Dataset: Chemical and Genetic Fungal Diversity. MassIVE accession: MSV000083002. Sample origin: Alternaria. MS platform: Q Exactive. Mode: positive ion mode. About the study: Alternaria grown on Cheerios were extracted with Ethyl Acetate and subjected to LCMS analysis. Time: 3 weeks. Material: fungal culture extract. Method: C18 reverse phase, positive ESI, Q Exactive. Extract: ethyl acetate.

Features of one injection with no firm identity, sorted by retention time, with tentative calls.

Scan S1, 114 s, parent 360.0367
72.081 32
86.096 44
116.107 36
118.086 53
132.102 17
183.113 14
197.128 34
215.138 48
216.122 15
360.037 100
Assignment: Small ions: 132.102 C6H14NO2+, 118.086 C5H12NO2+, 116.107 C6H14NO+, 86.096 C5H12N+, 72.081 C4H10N+.

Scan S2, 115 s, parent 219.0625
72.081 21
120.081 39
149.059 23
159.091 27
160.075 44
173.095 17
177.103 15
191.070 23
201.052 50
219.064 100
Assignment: Precursor loses H2O to 201.052. Small ions: 72.081 C4H10N+.

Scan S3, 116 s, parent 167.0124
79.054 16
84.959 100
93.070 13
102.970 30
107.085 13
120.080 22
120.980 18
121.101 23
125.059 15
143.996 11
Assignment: Likely calcium adduct ion: CaC5H7N2O2+. This scan alone may not settle the call.

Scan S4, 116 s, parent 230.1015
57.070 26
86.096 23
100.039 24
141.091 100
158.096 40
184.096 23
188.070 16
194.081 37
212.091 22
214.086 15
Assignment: Likely formula C10H15NO5 ([M+H]+, ion C10H16NO5+).
Fragment ions: 212.091 C10H14NO4+ loss of H2O; 194.081 C10H12NO3+ loss of 2 H2O; 184.096 C9H14NO3+ loss of CH2O2; 141.091 C8H13O2+ loss of C2H3NO3; 100.039 C4H6NO2+; 86.096 C5H12N+; 57.070 C4H9+

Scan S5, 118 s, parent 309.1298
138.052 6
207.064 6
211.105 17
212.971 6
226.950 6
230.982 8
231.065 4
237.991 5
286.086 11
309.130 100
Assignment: No annotation.

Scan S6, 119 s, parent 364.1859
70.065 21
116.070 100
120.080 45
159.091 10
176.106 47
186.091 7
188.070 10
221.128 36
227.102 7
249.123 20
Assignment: Likely Phe-Thr-Pro, CC(O)C(NC(=O)C(N)Cc1ccccc1)C(=O)N1CCCC1C(=O)O or a close isomer (C18H25N3O5, [M+H]+). Likely class: Carboxylic acids and derivatives.
Fragment ions: 249.123 C13H17N2O3+; 227.102 C10H15N2O4+; 221.128 C12H17N2O2+; 188.070 C11H10NO2+; 186.091 C12H12NO+; 176.106 C11H14NO+; 159.091 C10H11N2+; 120.080 C8H10N+; 116.070 C5H10NO2+; 70.065 C4H8N+
Candidates for C18H25N3O5 [M+H]+, with the chance of each: 73% Phe-Thr-Pro, CC(O)C(NC(=O)C(N)Cc1ccccc1)C(=O)N1CCCC1C(=O)O; 27% none of these

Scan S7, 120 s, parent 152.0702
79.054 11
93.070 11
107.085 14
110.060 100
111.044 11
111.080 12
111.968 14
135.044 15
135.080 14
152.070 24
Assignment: Likely formula C8H9NO2 ([M+H]+, ion C8H10NO2+).
Fragment ions: 152.070 C8H10NO2+ (precursor); 135.044 C8H7O2+ loss of NH3; 111.044 C6H7O2+ loss of C2H3N; 110.060 C6H8NO+ loss of C2H2O; 93.070 C7H9+ loss of CHNO2; 79.054 C6H7+ loss of C2H3NO2
Candidates for C8H9NO2 [M+H]+, with the chance of each: 24% Acetaminophen, CC(=O)Nc1ccc(O)cc1; 4% 3-Acetamidophenol, CC(=O)Nc1cccc(O)c1; 3% 4-(furan-3-yl)pyrrolidin-2-one, O=C1CC(c2ccoc2)CN1; 69% none of these

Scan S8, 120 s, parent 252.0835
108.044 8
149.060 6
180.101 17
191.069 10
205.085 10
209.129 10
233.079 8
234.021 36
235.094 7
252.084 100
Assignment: Ion formula C10H15NNaO5+; adduct and structure open. Another ion of the same compound would help confirm this.

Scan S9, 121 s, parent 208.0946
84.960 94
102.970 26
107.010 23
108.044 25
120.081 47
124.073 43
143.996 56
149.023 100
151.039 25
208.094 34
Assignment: Best ion formula, uncertain: C9H15NNaO3+. This spectrum alone may not be enough to confirm it.

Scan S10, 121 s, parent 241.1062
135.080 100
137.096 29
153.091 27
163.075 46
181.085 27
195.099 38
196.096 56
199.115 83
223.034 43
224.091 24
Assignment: Precursor loses C2H4O2 to 181.085. Small ions: 137.096 C9H13O+, 135.080 C9H11O+.

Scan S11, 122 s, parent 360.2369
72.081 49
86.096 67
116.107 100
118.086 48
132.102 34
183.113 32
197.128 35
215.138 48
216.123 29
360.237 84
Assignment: Likely formula C18H33NO6 ([M+H]+, ion C18H34NO6+). This scan alone may not settle the call.
Fragment ions: 360.237 C18H34NO6+ (precursor); 216.123 C10H18NO4+; 132.102 C6H14NO2+; 118.086 C5H12NO2+; 116.107 C6H14NO+; 86.096 C5H12N+; 72.081 C4H10N+

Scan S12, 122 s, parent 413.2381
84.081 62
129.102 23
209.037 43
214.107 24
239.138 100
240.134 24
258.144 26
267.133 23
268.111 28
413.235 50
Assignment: Small ions: 129.102 C6H13N2O+, 84.081 C5H10N+.

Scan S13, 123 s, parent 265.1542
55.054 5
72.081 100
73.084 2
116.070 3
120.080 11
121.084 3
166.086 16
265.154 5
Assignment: Tentatively Valylphenylalanine, CC(C)C(N)C(=O)NC(Cc1ccccc1)C(=O)O or a related isomer (C14H20N2O3, [M+H]+). Likely class: Carboxylic acids and derivatives.
Fragment ions: 265.154 C14H21N2O3+ (precursor); 166.086 C9H12NO2+ loss of C5H9NO; 120.080 C8H10N+; 72.081 C4H10N+; 55.054 C4H7+
Candidates for C14H20N2O3 [M+H]+, with the chance of each: 64% Valylphenylalanine, CC(C)C(N)C(=O)NC(Cc1ccccc1)C(=O)O; 36% none of these

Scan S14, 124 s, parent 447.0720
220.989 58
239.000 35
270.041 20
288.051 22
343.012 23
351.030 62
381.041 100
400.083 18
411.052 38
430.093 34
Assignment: Ranked ion formulas (unconfirmed): C16H20ClN4O7S+ (score 0.10, explains 84%); C20H16N4NaO5S+ (score 0.10, explains 94%). Precursor loses 2 H2O to 411.052.

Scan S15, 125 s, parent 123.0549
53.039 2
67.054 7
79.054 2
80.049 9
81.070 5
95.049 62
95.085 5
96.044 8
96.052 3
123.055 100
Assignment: Ion formula C6H7N2O+; adduct and structure open.

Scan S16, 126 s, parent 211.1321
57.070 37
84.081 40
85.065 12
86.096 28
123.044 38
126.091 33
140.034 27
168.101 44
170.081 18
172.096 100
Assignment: Small ions: 123.044 C7H7O2+, 86.096 C5H12N+, 85.065 C5H9O+, 57.070 C4H9+.

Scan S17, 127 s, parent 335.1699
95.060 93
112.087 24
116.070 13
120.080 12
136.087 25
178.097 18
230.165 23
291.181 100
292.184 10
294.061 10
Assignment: Ranked ion formulas (unconfirmed): C16H23N4O4+ (score 0.18, explains 85%). Precursor loses CO2 to 291.181. Small ions: 136.087 C7H10N3+, 120.080 C8H10N+, 116.070 C5H10NO2+, 112.087 C5H10N3+, 95.060 C5H7N2+.

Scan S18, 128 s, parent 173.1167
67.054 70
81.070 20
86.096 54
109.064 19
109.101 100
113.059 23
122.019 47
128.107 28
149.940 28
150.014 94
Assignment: Precursor loses CH2O2 + H2O to 109.101. Small ions: 128.107 C7H14NO+, 113.059 C6H9O2+, 109.101 C8H13+, 81.070 C6H9+, 67.054 C5H7+.

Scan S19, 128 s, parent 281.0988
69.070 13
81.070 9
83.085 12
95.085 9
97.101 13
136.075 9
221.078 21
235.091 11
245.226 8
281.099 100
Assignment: Precursor loses C2H4O2 to 221.078. Small ions: 136.075 C8H10NO+, 97.101 C7H13+, 95.085 C7H11+, 83.085 C6H11+, 81.070 C6H9+, 69.070 C5H9+.

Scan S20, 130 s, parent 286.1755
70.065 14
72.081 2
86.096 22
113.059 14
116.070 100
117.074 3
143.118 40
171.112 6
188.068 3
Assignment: Tentatively Ala-Val-Pro, CC(N)C(=O)NC(C(=O)N1CCCC1C(=O)O)C(C)C or a related isomer (C13H23N3O4, [M+H]+).
Fragment ions: 171.112 C8H15N2O2+; 143.118 C7H15N2O+; 116.070 C5H10NO2+; 113.059 C6H9O2+; 86.096 C5H12N+; 70.065 C4H8N+
Candidates for C13H23N3O4 [M+H]+, with the chance of each: 42% Ala-Val-Pro, CC(N)C(=O)NC(C(=O)N1CCCC1C(=O)O)C(C)C; 4% Val-Ala-Pro, CC(NC(=O)C(N)C(C)C)C(=O)N1CCCC1C(=O)O; 4% CC(C)CC(N)C(=O)NCC(=O)N1CCCC1C(=O)O; 50% none of these

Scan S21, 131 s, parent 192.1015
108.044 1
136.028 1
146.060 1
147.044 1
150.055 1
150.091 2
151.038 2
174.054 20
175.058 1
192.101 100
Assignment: Ion formula C11H14NO2+; adduct and structure open. This scan alone may not settle the call.

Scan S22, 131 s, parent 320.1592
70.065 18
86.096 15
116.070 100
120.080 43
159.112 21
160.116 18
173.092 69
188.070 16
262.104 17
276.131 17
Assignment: Best ion formula, uncertain: C16H22N3O4+.
Fragment ions: 188.070 C11H10NO2+; 173.092 C7H13N2O3+; 159.112 C7H15N2O2+; 120.080 C8H10N+; 116.070 C5H10NO2+; 86.096 C5H12N+; 70.065 C4H8N+
Candidates for C16H21N3O4 [M+H]+, with the chance of each: 38% Phe-Gly-Pro, NC(Cc1ccccc1)C(=O)NCC(=O)N1CCCC1C(=O)O; 12% Gly-Phe-Pro, NCC(=O)NC(Cc1ccccc1)C(=O)N1CCCC1C(=O)O; 50% none of these

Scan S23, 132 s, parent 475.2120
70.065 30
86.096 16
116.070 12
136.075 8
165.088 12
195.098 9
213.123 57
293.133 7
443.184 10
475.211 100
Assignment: Small ions: 136.075 C8H10NO+, 116.070 C5H10NO2+, 86.096 C5H12N+, 70.065 C4H8N+.

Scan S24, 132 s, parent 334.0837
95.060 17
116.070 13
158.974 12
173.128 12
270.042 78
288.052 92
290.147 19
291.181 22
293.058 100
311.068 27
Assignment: Small ions: 116.070 C5H10NO2+, 95.060 C5H7N2+.

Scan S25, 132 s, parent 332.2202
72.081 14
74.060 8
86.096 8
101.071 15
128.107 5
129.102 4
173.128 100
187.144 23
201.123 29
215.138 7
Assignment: Small ions: 128.107 C7H14NO+, 101.071 C4H9N2O+, 86.096 C5H12N+, 74.060 C3H8NO+, 72.081 C4H10N+.

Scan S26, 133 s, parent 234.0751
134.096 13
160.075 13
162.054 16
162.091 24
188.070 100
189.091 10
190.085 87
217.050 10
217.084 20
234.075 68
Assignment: Ion formula C12H12NO4+; adduct and structure open. This scan alone may not settle the call.
Fragment ions: 234.075 C12H12NO4+ (precursor); 217.050 C12H9O4+ loss of NH3; 190.085 C11H12NO2+ loss of CO2; 188.070 C11H10NO2+ loss of CH2O2; 162.091 C10H12NO+ loss of C2O3; 162.054 C9H8NO2+ loss of C3H4O2; 160.075 C10H10NO+ loss of C2H2O3; 134.096 C9H12N+ loss of C3O4

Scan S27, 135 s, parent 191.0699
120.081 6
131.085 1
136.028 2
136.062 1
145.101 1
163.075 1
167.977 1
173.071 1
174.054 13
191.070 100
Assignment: Precursor loses CO to 163.075. Small ions: 131.085 C10H11+.

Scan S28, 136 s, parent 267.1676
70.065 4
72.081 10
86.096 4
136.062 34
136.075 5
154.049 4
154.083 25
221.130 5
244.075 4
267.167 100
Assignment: Best ion formula, uncertain: C12H24N2NaO3+. Another ion of the same compound would help confirm this.

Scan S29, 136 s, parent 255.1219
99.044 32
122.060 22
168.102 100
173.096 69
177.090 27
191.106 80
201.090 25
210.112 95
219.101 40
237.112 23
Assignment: Precursor loses H2O to 237.112, 2 H2O to 219.101, 3 H2O to 201.090, CH2O2 + H2O to 191.106. Small ions: 122.060 C7H8NO+, 99.044 C5H7O2+.

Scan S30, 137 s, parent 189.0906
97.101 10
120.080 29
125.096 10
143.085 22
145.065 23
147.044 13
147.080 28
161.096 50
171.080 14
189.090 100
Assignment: Precursor loses H2O to 171.080, CO to 161.096, C2H2O to 147.080, CH2O2 to 143.085. Small ions: 143.085 C11H11+, 125.096 C8H13O+, 120.080 C8H10N+.

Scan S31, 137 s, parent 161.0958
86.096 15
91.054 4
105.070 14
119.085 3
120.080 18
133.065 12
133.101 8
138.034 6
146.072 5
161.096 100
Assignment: Precursor loses CO to 133.101, C2H4 to 133.065, C2H2O to 119.085. Small ions: 133.101 C10H13+, 120.080 C8H10N+, 119.085 C9H11+, 105.070 C8H9+, 91.054 C7H7+, 86.096 C5H12N+.

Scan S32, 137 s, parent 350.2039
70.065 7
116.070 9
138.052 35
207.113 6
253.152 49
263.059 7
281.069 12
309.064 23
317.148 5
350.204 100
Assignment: Best ion formula, uncertain: C16H29N3NaO4+.
Fragment ions: 350.204 C16H29N3NaO4+ (precursor); 253.152 C11H22N2NaO3+ loss of C5H7NO; 207.113 C11H15N2O2+; 138.052 C5H9NNaO2+; 116.070 C5H10NO2+; 70.065 C4H8N+
Candidates for C16H29N3O4 [M+Na]+, with the chance of each: 14% Val-Leu-Pro, CC(C)CC(NC(=O)C(N)C(C)C)C(=O)N1CCCC1C(=O)O; 9% Ile-Val-Pro, CCC(C)C(N)C(=O)NC(C(=O)N1CCCC1C(=O)O)C(C)C; 9% Leu-Val-Pro, CC(C)CC(N)C(=O)NC(C(=O)N1CCCC1C(=O)O)C(C)C; 8% Val-Ile-Pro, CCC(C)C(NC(=O)C(N)C(C)C)C(=O)N1CCCC1C(=O)O; 60% none of these

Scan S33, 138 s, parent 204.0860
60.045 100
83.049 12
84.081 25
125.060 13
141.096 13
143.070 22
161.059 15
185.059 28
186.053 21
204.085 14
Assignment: Likely formula C8H13NO5 ([M+H]+, ion C8H14NO5+).
Fragment ions: 204.085 C8H14NO5+ (precursor); 143.070 C7H11O3+ loss of CH3NO2; 125.060 C7H9O2+ loss of CH5NO3; 84.081 C5H10N+; 83.049 C5H7O+; 60.045 C2H6NO+

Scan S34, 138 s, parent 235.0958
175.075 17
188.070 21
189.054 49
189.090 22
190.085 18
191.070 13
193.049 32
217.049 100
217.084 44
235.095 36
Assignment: Likely formula C13H14O4 ([M+H]+, ion C13H15O4+).
